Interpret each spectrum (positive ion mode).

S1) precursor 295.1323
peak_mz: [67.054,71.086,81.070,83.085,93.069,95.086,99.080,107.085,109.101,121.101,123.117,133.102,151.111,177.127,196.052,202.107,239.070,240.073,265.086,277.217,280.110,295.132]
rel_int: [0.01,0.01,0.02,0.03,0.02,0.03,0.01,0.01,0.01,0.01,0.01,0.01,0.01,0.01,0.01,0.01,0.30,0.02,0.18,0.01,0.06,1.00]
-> Likely formula C19H18O3 ([M+H]+, ion C19H19O3+). Elutes at 181 s.
Fragment ions: 81.070 C6H9+ | 83.085 C6H11+ | 93.069 C7H9+ | 95.086 C7H11+ | 239.070 C15H11O3+ (loss of C4H8) | 265.086 C17H13O3+ (loss of C2H6) | 280.110 C18H16O3+• | 295.132 C19H19O3+ (precursor)

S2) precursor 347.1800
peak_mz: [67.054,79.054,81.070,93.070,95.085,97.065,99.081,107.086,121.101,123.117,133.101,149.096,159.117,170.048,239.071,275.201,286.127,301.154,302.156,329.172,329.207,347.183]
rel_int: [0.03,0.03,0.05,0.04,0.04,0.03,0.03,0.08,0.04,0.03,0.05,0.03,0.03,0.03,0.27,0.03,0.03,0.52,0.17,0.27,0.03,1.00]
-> Fragments with one fitting formula: 159.117 C12H15+, 133.101 C10H13+, 123.117 C9H15+, 121.101 C9H13+, 107.086 C8H11+, 95.085 C7H11+, 93.070 C7H9+, 81.070 C6H9+, 79.054 C6H7+, 67.054 C5H7+. No formula scored well. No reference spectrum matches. Elutes at 182 s.

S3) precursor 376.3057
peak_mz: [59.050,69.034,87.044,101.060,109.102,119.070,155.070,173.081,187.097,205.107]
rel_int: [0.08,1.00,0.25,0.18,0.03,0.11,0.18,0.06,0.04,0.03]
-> Likely formula C20H38O5 ([M+NH4]+, ion C20H42NO5+). Elutes at 184 s.
Fragment ions: 59.050 C3H7O+ | 69.034 C4H5O+ | 87.044 C4H7O2+ | 101.060 C5H9O2+ | 119.070 C5H11O3+ | 155.070 C8H11O3+ | 173.081 C8H13O4+

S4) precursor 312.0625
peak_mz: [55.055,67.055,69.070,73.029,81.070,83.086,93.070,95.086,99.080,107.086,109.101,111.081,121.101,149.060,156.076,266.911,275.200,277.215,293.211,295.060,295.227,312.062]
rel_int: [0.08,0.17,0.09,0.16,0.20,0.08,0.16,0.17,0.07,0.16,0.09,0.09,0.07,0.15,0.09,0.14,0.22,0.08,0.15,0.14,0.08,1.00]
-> Fragments with one fitting formula: 156.076 C6H10N3O2+, 121.101 C9H13+, 109.101 C8H13+, 107.086 C8H11+, 95.086 C7H11+, 93.070 C7H9+, 83.086 C6H11+, 81.070 C6H9+, 73.029 C3H5O2+, 69.070 C5H9+, 67.055 C5H7+, 55.055 C4H7+. No formula scored well. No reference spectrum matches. Elutes at 185 s.

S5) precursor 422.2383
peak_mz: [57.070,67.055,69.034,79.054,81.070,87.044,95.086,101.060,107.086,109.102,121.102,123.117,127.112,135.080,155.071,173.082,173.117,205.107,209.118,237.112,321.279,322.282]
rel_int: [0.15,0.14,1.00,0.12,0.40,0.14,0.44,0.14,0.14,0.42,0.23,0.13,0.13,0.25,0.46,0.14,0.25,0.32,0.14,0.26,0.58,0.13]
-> Tentative composition C19H36NO9+. Elutes at 186 s.
Fragment ions: 57.070 C4H9+ | 67.055 C5H7+ | 69.034 C4H5O+ | 79.054 C6H7+ | 81.070 C6H9+ | 87.044 C4H7O2+ | 95.086 C7H11+ | 101.060 C5H9O2+ | 107.086 C8H11+ | 109.102 C8H13+ | 121.102 C9H13+ | 123.117 C9H15+ | 127.112 C8H15O+ | 135.080 C9H11O+ | 155.071 C8H11O3+ | 173.082 C8H13O4+ | 173.117 C9H17O3+ | 205.107 C9H17O5+ | 209.118 C12H17O3+

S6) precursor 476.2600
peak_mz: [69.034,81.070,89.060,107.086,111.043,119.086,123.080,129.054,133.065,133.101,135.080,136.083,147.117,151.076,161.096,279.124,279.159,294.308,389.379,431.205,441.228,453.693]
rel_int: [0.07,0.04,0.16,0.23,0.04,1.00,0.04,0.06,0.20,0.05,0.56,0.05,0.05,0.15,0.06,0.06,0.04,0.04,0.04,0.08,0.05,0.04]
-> Tentative composition C24H39NNaO7+. This ion alone may not settle the call. Elutes at 187 s.
Fragment ions: 69.034 C4H5O+ | 107.086 C8H11+ | 119.086 C9H11+ | 129.054 C6H9O3+ | 133.065 C9H9O+ | 133.101 C10H13+ | 135.080 C9H11O+ | 147.117 C11H15+ | 151.076 C9H11O2+ | 161.096 C11H13O+ | 279.124 C15H19O5+ (loss of C9H20NNaO2) | 279.159 C16H23O4+ (loss of C8H16NNaO3) | 431.205 C22H32NaO7+ (loss of C2H7N)

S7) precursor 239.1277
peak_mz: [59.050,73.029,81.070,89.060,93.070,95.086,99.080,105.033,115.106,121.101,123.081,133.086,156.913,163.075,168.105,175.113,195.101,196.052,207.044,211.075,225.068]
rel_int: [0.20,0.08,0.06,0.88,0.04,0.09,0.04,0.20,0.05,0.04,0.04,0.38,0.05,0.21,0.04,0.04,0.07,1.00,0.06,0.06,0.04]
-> Likely formula C13H18O4 ([M+H]+, ion C13H19O4+). This scan alone may not settle the call. Elutes at 187 s.
Fragment ions: 59.050 C3H7O+ (loss of C10H12O3) | 73.029 C3H5O2+ (loss of C10H14O2) | 81.070 C6H9+ (loss of C7H10O4) | 89.060 C4H9O2+ (loss of C9H10O2) | 93.070 C7H9+ (loss of C6H10O4) | 95.086 C7H11+ (loss of C6H8O4) | 99.080 C6H11O+ (loss of C7H8O3) | 105.033 C7H5O+ (loss of C6H14O3) | 121.101 C9H13+ (loss of C4H6O4) | 123.081 C8H11O+ (loss of C5H8O3) | 133.086 C6H13O3+ (loss of C7H6O) | 163.075 C10H11O2+ (loss of C3H8O2) | 195.101 C11H15O3+ (loss of C2H4O)

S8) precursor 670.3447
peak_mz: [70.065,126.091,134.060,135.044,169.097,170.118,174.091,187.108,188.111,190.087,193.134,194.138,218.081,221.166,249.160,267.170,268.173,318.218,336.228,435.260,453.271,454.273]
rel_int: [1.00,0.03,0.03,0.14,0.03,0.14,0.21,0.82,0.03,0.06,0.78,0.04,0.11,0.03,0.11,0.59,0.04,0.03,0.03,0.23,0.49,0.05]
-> Tentative composition C34H48N5O9+. Elutes at 188 s.
Fragment ions: 70.065 C4H8N+ | 135.044 C8H7O2+ | 170.118 C9H16NO2+ | 174.091 C11H12NO+ | 187.108 C8H15N2O3+ | 190.087 C11H12NO2+ | 193.134 C11H17N2O+ | 218.081 C12H12NO3+ | 249.160 C14H21N2O2+ | 267.170 C14H23N2O3+ | 453.271 C22H37N4O6+

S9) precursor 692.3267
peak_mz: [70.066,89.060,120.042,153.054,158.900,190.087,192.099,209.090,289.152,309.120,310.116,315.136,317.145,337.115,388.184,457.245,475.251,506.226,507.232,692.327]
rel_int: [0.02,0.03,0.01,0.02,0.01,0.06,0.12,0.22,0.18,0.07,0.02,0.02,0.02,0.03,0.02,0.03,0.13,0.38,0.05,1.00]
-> Fragments with one fitting formula: 89.060 C4H9O2+, 70.066 C4H8N+. No formula scored well. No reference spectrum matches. Elutes at 188 s.

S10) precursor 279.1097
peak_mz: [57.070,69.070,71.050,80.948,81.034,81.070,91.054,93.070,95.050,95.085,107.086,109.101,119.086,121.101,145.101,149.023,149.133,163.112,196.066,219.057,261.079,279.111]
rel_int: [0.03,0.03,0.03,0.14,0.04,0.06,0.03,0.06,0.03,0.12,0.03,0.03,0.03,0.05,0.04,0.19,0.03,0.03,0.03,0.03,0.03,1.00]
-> Tentative composition C15H16N2NaO2+. This ion alone may not settle the call. Elutes at 189 s.
Fragment ions: 57.070 C4H9+ | 69.070 C5H9+ | 71.050 C4H7O+ | 81.034 C5H5O+ (loss of C10H11N2NaO) | 81.070 C6H9+ (loss of C9H7N2NaO2) | 91.054 C7H7+ (loss of C8H9N2NaO2) | 93.070 C7H9+ (loss of C8H7N2NaO2) | 95.050 C6H7O+ (loss of C9H9N2NaO) | 95.085 C7H11+ (loss of C8H5N2NaO2) | 107.086 C8H11+ (loss of C7H5N2NaO2) | 109.101 C8H13+ (loss of C7H3N2NaO2) | 119.086 C9H11+ (loss of C6H5N2NaO2) | 121.101 C9H13+ (loss of C6H3N2NaO2) | 145.101 C11H13+ (loss of C4H3N2NaO2) | 163.112 C11H15O+ (loss of C4HN2NaO) | 279.111 C15H16N2NaO2+ (precursor)

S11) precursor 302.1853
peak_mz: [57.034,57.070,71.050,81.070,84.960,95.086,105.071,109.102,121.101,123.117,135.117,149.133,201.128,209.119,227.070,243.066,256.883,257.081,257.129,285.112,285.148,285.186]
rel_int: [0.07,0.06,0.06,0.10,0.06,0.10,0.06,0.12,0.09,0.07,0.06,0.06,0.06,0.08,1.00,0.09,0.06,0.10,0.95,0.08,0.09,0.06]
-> Losses from the precursor: C2H7N to 257.129. Fragments with one fitting formula: 149.133 C11H17+, 135.117 C10H15+, 123.117 C9H15+, 121.101 C9H13+, 109.102 C8H13+, 105.071 C8H9+, 95.086 C7H11+, 81.070 C6H9+, 71.050 C4H7O+, 57.070 C4H9+, 57.034 C3H5O+. No formula scored well. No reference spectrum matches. Elutes at 189 s.

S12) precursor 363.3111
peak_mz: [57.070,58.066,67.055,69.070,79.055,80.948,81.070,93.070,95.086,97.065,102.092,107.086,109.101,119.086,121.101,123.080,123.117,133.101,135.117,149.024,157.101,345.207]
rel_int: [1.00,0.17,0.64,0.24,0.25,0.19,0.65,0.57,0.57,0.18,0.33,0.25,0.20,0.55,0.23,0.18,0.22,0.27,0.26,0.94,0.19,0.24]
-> Fragments with one fitting formula: 157.101 C12H13+, 135.117 C10H15+, 133.101 C10H13+, 123.117 C9H15+, 121.101 C9H13+, 119.086 C9H11+, 109.101 C8H13+, 107.086 C8H11+, 97.065 C6H9O+, 95.086 C7H11+, 93.070 C7H9+, 81.070 C6H9+, 79.055 C6H7+, 69.070 C5H9+, 67.055 C5H7+, 58.066 C3H8N+, 57.070 C4H9+. No formula scored well. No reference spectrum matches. Elutes at 190 s.

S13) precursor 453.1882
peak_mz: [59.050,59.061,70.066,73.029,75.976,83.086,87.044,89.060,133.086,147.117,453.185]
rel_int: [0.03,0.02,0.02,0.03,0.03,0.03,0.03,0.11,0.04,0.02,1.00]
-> Fragments with one fitting formula: 147.117 C11H15+, 89.060 C4H9O2+, 87.044 C4H7O2+, 83.086 C6H11+, 73.029 C3H5O2+, 70.066 C4H8N+, 59.061 C2H7N2+, 59.050 C3H7O+. Often a marker: 89.060 (polyethylene glycol unit), 70.066 (proline immonium); isomers are possible. Ranked ion formulas (unconfirmed): C21H29N2O9+, score 0.16; C22H25N6O5+, score 0.09. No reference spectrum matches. Elutes at 193 s.

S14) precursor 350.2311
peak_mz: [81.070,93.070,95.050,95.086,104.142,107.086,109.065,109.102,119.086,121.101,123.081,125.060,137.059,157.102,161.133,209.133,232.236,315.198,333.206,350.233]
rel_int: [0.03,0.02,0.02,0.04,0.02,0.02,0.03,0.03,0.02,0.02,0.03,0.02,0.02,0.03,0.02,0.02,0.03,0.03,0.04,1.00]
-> Tentative composition C20H32NO4+. Elutes at 196 s.
Fragment ions: 81.070 C6H9+ | 93.070 C7H9+ | 95.050 C6H7O+ | 95.086 C7H11+ | 107.086 C8H11+ | 109.065 C7H9O+ | 109.102 C8H13+ | 119.086 C9H11+ | 121.101 C9H13+ | 123.081 C8H11O+ | 125.060 C7H9O2+ | 137.059 C8H9O2+ | 157.102 C12H13+ (loss of C8H19NO4) | 161.133 C12H17+ (loss of C8H15NO4) | 333.206 C20H29O4+ (loss of NH3) | 350.233 C20H32NO4+ (precursor)

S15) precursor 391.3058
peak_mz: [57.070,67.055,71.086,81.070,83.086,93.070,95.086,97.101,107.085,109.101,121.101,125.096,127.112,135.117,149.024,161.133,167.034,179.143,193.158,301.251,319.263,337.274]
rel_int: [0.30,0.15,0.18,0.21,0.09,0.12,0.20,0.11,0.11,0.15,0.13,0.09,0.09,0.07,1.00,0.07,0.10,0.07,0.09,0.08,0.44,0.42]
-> Likely formula C21H42O6 ([M+H]+, ion C21H43O6+). Elutes at 197 s.
Fragment ions: 57.070 C4H9+ | 67.055 C5H7+ | 71.086 C5H11+ | 81.070 C6H9+ | 83.086 C6H11+ | 93.070 C7H9+ | 95.086 C7H11+ | 97.101 C7H13+ | 107.085 C8H11+ | 109.101 C8H13+ | 121.101 C9H13+ | 125.096 C8H13O+ | 127.112 C8H15O+ | 135.117 C10H15+ | 161.133 C12H17+ | 179.143 C12H19O+ | 193.158 C13H21O+ (loss of C8H22O5) | 301.251 C21H33O+ (loss of H10O5) | 319.263 C21H35O2+ (loss of H8O4) | 337.274 C21H37O3+ (loss of 3 H2O)

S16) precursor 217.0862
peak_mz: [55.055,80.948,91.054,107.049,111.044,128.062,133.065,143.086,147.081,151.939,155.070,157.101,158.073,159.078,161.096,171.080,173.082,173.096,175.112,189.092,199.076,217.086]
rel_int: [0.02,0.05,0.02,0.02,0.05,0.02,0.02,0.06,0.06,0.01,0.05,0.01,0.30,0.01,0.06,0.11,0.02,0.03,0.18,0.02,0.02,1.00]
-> Likely formula C13H12O3 ([M+H]+, ion C13H13O3+). Elutes at 197 s.
Structure candidates for C13H12O3 [M+H]+, most likely first: 3-Methoxy-5-Methyl-1-Naphthoic Acid, COc1cc(C(=O)O)c2cccc(C)c2c1 0.29 | 3-[2-(4-methoxyphenyl)ethenyl]-2H-furan-5-one, COc1ccc(C=CC2=CC(=O)OC2)cc1 0.07 | something else 0.64
Fragment ions: 55.055 C4H7+ (loss of C9H6O3) | 91.054 C7H7+ (loss of C6H6O3) | 107.049 C7H7O+ (loss of C6H6O2) | 111.044 C6H7O2+ (loss of C7H6O) | 133.065 C9H9O+ (loss of C4H4O2) | 143.086 C11H11+ (loss of C2H2O3) | 147.081 C10H11O+ (loss of C3H2O2) | 158.073 C11H10O+• | 161.096 C11H13O+ (loss of C2O2) | 171.080 C12H11O+ (loss of CH2O2) | 173.096 C12H13O+ (loss of CO2) | 189.092 C12H13O2+ (loss of CO) | 199.076 C13H11O2+ (loss of H2O) | 217.086 C13H13O3+ (precursor)

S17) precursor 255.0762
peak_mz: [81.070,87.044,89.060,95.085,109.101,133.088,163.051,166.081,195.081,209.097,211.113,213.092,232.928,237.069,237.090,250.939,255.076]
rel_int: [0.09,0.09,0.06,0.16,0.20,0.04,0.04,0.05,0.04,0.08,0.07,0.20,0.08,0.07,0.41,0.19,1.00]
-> Fragments with one fitting formula: 95.085 C7H11+, 89.060 C4H9O2+, 87.044 C4H7O2+, 81.070 C6H9+. Often a marker: 89.060 (polyethylene glycol unit); isomers are possible. No formula scored well. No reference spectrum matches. Elutes at 199 s.

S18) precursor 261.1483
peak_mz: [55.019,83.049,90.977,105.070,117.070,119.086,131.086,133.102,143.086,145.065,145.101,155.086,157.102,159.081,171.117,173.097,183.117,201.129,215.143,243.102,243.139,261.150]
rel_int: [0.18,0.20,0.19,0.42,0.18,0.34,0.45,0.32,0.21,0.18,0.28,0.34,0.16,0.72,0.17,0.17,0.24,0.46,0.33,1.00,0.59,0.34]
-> Ion formula C16H21O3+; adduct and structure open. Elutes at 201 s.
Fragment ions: 55.019 C3H3O+ | 83.049 C5H7O+ (loss of C11H14O2) | 105.070 C8H9+ (loss of C8H12O3) | 117.070 C9H9+ (loss of C7H12O3) | 119.086 C9H11+ (loss of C7H10O3) | 131.086 C10H11+ (loss of C6H10O3) | 133.102 C10H13+ (loss of C6H8O3) | 143.086 C11H11+ (loss of C5H10O3) | 145.065 C10H9O+ (loss of C6H12O2) | 145.101 C11H13+ (loss of C5H8O3) | 155.086 C12H11+ (loss of C4H10O3) | 157.102 C12H13+ (loss of C4H8O3) | 159.081 C11H11O+ (loss of C5H10O2) | 171.117 C13H15+ (loss of C3H6O3) | 173.097 C12H13O+ (loss of C4H8O2) | 183.117 C14H15+ (loss of C2H6O3) | 201.129 C14H17O+ (loss of C2H4O2) | 215.143 C15H19O+ (loss of CH2O2) | 243.139 C16H19O2+ (loss of H2O) | 261.150 C16H21O3+ (precursor)

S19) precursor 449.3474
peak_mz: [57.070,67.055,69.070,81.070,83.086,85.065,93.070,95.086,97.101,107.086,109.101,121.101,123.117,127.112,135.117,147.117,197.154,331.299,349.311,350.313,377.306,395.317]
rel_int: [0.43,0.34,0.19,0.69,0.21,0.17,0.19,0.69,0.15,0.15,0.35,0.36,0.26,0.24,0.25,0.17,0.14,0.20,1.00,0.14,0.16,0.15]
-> Losses from the precursor: 3 H2O to 395.317. Ranked ion formulas (unconfirmed): C24H49O7+, score 0.73. Top candidate: [M+H]+ of C24H48O7. Under C24H49O7+: peaks explained: 395.317 C24H43O4+, 377.306 C24H41O3+, 349.311 C23H41O2+, 331.299 C23H39O+, 197.154 C12H21O2+, 147.117 C11H15+, 135.117 C10H15+, 127.112 C8H15O+, 123.117 C9H15+, 121.101 C9H13+, 109.101 C8H13+, 107.086 C8H11+, 97.101 C7H13+, 95.086 C7H11+, 93.070 C7H9+, 85.065 C5H9O+, 83.086 C6H11+, 81.070 C6H9+, 69.070 C5H9+, 67.055 C5H7+, 57.070 C4H9+. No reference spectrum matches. Elutes at 204 s.

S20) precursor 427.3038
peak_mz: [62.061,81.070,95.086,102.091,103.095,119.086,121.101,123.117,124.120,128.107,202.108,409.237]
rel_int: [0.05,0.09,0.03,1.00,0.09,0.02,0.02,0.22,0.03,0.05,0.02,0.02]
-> Fragments with one fitting formula: 123.117 C9H15+, 81.070 C6H9+. No formula scored well. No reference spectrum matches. Elutes at 207 s.

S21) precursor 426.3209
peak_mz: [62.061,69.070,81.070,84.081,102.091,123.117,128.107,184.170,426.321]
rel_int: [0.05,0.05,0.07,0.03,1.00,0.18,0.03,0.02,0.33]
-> Likely formula C24H43NO5 ([M+H]+, ion C24H44NO5+). Elutes at 208 s.
Fragment ions: 62.061 C2H8NO+ | 69.070 C5H9+ | 81.070 C6H9+ | 102.091 C5H12NO+ | 123.117 C9H15+ | 426.321 C24H44NO5+ (precursor)

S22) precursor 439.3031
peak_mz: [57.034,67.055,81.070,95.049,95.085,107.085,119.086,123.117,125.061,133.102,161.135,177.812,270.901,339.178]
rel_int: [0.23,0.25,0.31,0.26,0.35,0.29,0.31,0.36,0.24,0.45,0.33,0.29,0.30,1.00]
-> Fragments with one fitting formula: 133.102 C10H13+, 125.061 C7H9O2+, 123.117 C9H15+, 119.086 C9H11+, 107.085 C8H11+, 95.085 C7H11+, 81.070 C6H9+, 67.055 C5H7+, 57.034 C3H5O+. Ranked ion formulas (unconfirmed): C29H43OS+, score 0.47; C25H43O6+, score 0.28. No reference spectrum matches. Elutes at 208 s.

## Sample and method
Source given for the study: environmental samples
MS platform: Q Exactive
Preparation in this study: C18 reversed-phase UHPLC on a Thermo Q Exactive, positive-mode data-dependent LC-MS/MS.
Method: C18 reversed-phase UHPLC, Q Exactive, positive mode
Data set: EMP 500 Metabolomics
Tags: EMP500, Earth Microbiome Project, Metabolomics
